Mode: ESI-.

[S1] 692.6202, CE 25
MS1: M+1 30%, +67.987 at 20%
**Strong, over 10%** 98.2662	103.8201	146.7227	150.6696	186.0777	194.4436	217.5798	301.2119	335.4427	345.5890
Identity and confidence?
Best ion formula, uncertain: C43H82NO5-. This scan alone may not settle the call. Much of the strong signal is not assigned to this ion. Retention 23.5 min.

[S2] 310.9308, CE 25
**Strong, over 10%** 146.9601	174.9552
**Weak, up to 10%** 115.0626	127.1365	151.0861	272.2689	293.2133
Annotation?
Likely inorganic or metal-containing ion. Estimated probability 0.80. The spectrum may be mixed. Retention 23.7 min.

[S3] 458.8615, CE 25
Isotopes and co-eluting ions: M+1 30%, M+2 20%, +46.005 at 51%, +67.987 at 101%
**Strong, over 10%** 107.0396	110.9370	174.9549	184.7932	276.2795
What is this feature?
Likely inorganic or metal-containing ion. Estimated probability 0.65. Retention 23.6 min.

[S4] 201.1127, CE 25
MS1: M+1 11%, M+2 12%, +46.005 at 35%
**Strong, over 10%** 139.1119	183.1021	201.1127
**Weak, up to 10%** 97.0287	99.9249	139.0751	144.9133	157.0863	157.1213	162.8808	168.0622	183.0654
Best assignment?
Best ion formula, uncertain: C10H17O4-. Estimated probability 0.69. Retention 23.9 min.
Fragment ions: 201.1127 C10H17O4- (precursor); 183.1021 C10H15O3- (loss of H2O); 157.0863 C8H13O3- (loss of C2H4O); 139.1119 C9H15O- (loss of CH2O3); 97.0287 C5H5O2-

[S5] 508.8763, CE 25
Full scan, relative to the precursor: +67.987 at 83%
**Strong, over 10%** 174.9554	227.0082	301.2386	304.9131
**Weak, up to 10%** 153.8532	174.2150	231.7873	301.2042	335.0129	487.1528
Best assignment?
Likely inorganic or metal-containing ion. Estimated probability 0.80. Retention 23.5 min.

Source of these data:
Source: Mus musculus
MS platform: Thermo Q Exactive Plus Orbitrap
Study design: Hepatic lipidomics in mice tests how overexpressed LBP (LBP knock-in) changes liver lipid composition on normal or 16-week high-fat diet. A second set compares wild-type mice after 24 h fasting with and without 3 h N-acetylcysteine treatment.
Genotype: wild type
Method: negative mode, reversed phase C18
Material: liver
Time: 3 h NAC
Treatment: 24 h fasting then N-acetylcysteine
Title: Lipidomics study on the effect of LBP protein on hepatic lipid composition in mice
